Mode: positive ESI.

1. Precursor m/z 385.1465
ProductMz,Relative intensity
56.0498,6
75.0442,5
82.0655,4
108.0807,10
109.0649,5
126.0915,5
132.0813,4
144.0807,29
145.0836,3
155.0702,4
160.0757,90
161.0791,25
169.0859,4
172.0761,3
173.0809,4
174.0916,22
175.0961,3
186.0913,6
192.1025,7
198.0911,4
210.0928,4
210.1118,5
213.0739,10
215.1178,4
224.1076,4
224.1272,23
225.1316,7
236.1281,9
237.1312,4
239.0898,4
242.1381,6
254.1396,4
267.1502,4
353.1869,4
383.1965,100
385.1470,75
The ion is C16H26NaO9+. This ion alone may not settle the call. Much of the strong signal is not assigned to this ion. Retention time: 770 s.

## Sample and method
Organism or sample type: Mitragyna speciosa
Mass spectrometer: Q Exactive Plus
Sample: method: positive mode, Q Exactive Plus; material: leaf; strain: red vein
Dataset: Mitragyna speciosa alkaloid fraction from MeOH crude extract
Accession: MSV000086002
